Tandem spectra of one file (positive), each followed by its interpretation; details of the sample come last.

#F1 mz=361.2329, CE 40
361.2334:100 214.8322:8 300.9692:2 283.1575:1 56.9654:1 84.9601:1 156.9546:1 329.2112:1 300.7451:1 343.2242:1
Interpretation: Unassigned. Observed at 7.6 min.

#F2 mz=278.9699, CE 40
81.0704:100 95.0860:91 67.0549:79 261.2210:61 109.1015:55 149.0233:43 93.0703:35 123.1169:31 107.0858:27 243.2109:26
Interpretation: Fragments with one fitting formula: 67.0549 C5H7+. The spectrum may be mixed. Observed at 7.7 min.

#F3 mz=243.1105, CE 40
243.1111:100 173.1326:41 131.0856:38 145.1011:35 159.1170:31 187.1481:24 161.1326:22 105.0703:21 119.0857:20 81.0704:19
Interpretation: Ion formula C12H16N2NaO2+; adduct and structure open. This ion alone may not settle the call. (p = 0.96) The spectrum may be mixed. Observed at 7.7 min.
Assigned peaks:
- 81.0704 C6H9+
- 105.0703 C8H9+
- 119.0857 C9H11+
- 131.0856 C10H11+
- 145.1011 C11H13+
- 159.1170 C12H15+
- 243.1111 C12H16N2NaO2+ precursor

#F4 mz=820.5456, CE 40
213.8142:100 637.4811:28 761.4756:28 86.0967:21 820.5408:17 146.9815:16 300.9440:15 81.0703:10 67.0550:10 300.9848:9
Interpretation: Best ion formula, uncertain: C44H80NNaO9P+. Observed at 7.7 min.

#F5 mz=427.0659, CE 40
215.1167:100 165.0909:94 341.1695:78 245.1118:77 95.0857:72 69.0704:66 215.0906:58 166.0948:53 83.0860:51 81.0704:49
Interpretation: Fragments with one fitting formula: 95.0857 C7H11+, 83.0860 C6H11+, 81.0704 C6H9+, 69.0704 C5H9+. The spectrum may be mixed. Observed at 7.7 min.

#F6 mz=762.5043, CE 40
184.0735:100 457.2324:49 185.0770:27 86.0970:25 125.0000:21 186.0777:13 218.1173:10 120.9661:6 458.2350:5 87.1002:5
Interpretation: Best ion formula, uncertain: C41H74NNaO8P+. (p = 0.57). Observed at 7.6 min.
Assigned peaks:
- 86.0970 C5H12N+
- 218.1173 C13H16NO2+
- 457.2324 C21H39NaO7P+

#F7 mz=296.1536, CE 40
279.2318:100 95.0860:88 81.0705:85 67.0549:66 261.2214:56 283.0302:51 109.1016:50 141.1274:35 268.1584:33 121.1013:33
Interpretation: Mass differences fit CO to 268.1584. Fragments with one fitting formula: 141.1274 C9H17O+, 121.1013 C9H13+, 109.1016 C8H13+, 95.0860 C7H11+, 81.0705 C6H9+, 67.0549 C5H7+. The spectrum may be mixed. Observed at 7.7 min.

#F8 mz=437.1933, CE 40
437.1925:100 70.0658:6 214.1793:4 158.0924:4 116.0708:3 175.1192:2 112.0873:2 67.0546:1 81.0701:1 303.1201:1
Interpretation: Fragments with one fitting formula: 158.0924 C6H12N3O2+, 116.0708 C5H10NO2+, 112.0873 C5H10N3+, 81.0701 C6H9+, 70.0658 C4H8N+, 67.0546 C5H7+. Commonly read as 70.0658 (proline immonium), though other structures fit. Candidate ion formulas, none certain: C22H25N6O4+ 0.38. Observed at 7.6 min.

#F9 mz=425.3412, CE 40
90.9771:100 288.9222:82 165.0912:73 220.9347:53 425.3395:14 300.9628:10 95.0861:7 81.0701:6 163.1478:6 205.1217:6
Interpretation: Best ion formula, uncertain: C29H45O2+. Some main peaks are unassigned, so the spectrum may be mixed. The spectrum may be mixed. Observed at 7.7 min.

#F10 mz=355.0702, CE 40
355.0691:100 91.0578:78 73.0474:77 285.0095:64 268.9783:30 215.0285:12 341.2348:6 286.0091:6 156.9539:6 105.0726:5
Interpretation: Likely siloxane background ion. (p = 0.95). Observed at 7.7 min.

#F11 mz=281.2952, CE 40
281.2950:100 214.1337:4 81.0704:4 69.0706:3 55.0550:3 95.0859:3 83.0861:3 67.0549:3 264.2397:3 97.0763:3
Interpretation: Best ion formula, uncertain: C18H37N2+. This ion alone may not settle the call. (p = 0.89) The spectrum may be mixed. Observed at 7.7 min.
Assigned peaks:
- 55.0550 C4H7+
- 67.0549 C5H7+
- 69.0706 C5H9+
- 81.0704 C6H9+
- 83.0861 C6H11+
- 95.0859 C7H11+
- 97.0763 C5H9N2+
- 281.2950 C18H37N2+ precursor

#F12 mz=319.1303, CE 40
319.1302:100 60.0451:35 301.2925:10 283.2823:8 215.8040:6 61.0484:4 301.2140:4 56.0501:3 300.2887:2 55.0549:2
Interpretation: Ion formula C19H20NaO3+; adduct and structure open. This ion alone may not settle the call. The spectrum may be mixed. Observed at 7.6 min.

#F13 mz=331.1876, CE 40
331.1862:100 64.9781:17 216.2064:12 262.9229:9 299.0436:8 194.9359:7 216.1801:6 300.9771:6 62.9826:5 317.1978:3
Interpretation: No annotation. Observed at 7.7 min.

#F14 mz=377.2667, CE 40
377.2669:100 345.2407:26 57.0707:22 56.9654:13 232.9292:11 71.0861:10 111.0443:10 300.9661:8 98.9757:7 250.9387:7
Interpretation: Mass differences fit CH4O to 345.2407. Fragments with one fitting formula: 111.0443 C6H7O2+, 71.0861 C5H11+. The spectrum may be mixed. Observed at 7.7 min.

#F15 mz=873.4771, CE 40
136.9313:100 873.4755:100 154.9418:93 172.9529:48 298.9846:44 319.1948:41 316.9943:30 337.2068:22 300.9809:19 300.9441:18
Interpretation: No annotation. Observed at 7.7 min.

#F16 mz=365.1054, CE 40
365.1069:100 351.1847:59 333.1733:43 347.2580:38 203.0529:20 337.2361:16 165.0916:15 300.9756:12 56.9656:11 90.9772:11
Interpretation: Mass differences fit C6H10O5 to 203.0529. Fragments with one fitting formula: 165.0916 C10H13O2+. Observed at 7.7 min.

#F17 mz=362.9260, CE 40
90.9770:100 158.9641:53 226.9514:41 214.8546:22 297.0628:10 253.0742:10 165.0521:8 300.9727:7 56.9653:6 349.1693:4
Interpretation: Likely inorganic or metal-containing ion. (p = 0.80) The spectrum may be mixed. Observed at 7.6 min.

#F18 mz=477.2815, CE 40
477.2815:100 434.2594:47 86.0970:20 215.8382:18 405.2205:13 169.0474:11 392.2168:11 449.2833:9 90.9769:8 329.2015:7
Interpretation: Fragments with one fitting formula: 86.0970 C5H12N+. Observed at 7.7 min.

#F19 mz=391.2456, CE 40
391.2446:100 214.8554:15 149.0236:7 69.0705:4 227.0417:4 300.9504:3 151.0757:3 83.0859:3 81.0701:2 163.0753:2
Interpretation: Fragments with one fitting formula: 83.0859 C6H11+, 81.0701 C6H9+, 69.0705 C5H9+. Observed at 7.7 min.

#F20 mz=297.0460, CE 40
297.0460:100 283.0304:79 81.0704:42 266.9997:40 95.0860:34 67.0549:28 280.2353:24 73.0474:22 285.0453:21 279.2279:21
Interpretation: Candidate ion formulas, none certain: C10H17O6S2+ 0.57; C9H13O11+ 0.13. Top candidate: [M+H]+ of C10H16O6S2. Under C10H17O6S2+: main product ions: 283.0304 C9H15O6S2+, 266.9997 C8H11O6S2+, 95.0860 C7H11+, 81.0704 C6H9+, 67.0549 C5H7+. The spectrum may be mixed. Observed at 7.7 min.

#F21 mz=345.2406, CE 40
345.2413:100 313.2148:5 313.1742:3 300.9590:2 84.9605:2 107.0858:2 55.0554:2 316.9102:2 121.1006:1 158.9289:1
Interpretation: Mass differences fit CH4O to 313.2148. Fragments with one fitting formula: 107.0858 C8H11+. Observed at 7.7 min.

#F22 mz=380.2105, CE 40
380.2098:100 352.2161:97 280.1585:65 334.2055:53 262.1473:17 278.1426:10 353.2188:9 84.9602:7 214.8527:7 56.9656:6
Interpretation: Mass differences fit CO to 352.2161, CH2O2 to 334.2055. Candidate ion formulas, none certain: C17H34NO6S+ 0.41. Observed at 7.6 min.

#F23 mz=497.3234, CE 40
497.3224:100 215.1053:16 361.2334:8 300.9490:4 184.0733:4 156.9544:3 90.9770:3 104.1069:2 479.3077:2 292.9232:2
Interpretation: Fragments with one fitting formula: 104.1069 C5H14NO+. Commonly read as 104.1069 (choline), though other structures fit. Observed at 7.6 min.

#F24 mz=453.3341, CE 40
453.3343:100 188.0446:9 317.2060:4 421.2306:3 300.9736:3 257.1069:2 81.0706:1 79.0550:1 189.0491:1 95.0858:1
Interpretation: Fragments with one fitting formula: 95.0858 C7H11+, 81.0706 C6H9+, 79.0550 C6H7+. The spectrum may be mixed. Observed at 7.7 min.

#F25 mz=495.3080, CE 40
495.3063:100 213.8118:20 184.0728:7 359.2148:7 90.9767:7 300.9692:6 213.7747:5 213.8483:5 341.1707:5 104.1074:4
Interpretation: Fragments with one fitting formula: 104.1074 C5H14NO+. Commonly read as 104.1074 (choline), though other structures fit. Observed at 7.7 min.

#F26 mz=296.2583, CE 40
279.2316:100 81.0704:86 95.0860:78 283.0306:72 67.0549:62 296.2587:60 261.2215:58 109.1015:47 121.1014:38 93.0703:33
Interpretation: Ion formula C18H34NO2+; adduct and structure open. (p = 0.99). Observed at 7.7 min.
Assigned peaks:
- 67.0549 C5H7+
- 81.0704 C6H9+
- 93.0703 C7H9+
- 95.0860 C7H11+
- 109.1015 C8H13+
- 121.1014 C9H13+
- 261.2215 C18H29O+
- 296.2587 C18H34NO2+ precursor

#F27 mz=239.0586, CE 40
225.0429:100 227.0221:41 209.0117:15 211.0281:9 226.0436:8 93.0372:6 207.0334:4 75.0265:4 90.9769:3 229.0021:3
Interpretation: Likely siloxane background ion. (p = 0.95) The spectrum may be mixed. Observed at 7.7 min.

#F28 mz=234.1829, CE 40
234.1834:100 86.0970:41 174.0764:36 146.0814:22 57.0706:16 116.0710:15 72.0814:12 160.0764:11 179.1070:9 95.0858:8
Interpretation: Ion formula C13H25NNaO+; adduct and structure open. This ion alone may not settle the call. Observed at 7.6 min.

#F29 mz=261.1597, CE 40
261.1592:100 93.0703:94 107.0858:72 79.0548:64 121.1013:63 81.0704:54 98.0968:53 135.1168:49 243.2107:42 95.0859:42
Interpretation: Likely formula C15H20N2O2 ([M+H]+, ion C15H21N2O2+). (p = 0.75) The spectrum may be mixed. Observed at 7.6 min.
Assigned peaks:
- 79.0548 C6H7+
- 81.0704 C6H9+
- 93.0703 C7H9+
- 95.0859 C7H11+
- 98.0968 C6H12N+
- 107.0858 C8H11+
- 121.1013 C9H13+
- 135.1168 C10H15+
- 261.1592 C15H21N2O2+ precursor

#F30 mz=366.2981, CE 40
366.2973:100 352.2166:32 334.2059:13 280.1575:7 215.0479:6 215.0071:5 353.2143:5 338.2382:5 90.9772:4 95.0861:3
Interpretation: Fragments with one fitting formula: 95.0861 C7H11+. Observed at 7.7 min.

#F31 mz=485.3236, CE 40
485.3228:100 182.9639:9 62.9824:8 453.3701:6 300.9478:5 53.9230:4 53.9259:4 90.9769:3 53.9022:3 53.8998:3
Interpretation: No confident match or formula. The spectrum may be mixed. Observed at 7.6 min.

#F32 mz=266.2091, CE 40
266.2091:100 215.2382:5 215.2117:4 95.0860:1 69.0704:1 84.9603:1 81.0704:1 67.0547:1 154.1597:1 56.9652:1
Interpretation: Fragments with one fitting formula: 154.1597 C10H20N+, 69.0704 C5H9+. Observed at 7.7 min.

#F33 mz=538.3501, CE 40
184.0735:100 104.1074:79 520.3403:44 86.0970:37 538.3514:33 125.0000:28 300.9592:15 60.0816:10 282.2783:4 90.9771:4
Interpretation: Likely the lipid LPC 18:1;O (C26H52NO8P, [M+H]+). (p = 0.89). Observed at 7.6 min.
Assigned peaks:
- 60.0816 C3H10N+
- 86.0970 C5H12N+
- 104.1074 C5H14NO+
- 125.0000 C2H6O4P+
- 184.0735 C5H15NO4P+
- 520.3403 C26H51NO7P+
- 538.3514 C26H53NO8P+ precursor

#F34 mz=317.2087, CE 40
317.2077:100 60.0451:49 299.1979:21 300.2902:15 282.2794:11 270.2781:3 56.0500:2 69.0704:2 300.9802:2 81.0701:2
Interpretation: Mass differences fit H2O to 299.1979. Fragments with one fitting formula: 60.0451 C2H6NO+. Observed at 7.7 min.

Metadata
Organism: Triticum aestivum
Instrument: Thermo Q Exactive HF-X Orbitrap
Strain: Zhoumai 22
Extract: 80% methanol
Method: positive polarity, C18
Material: grain
Run details: chromatography: Reversed phase; Thermo Hypersil GOLD C18 (100 x 2.1mm, 1.9um); sample source: wheat grains
Dataset: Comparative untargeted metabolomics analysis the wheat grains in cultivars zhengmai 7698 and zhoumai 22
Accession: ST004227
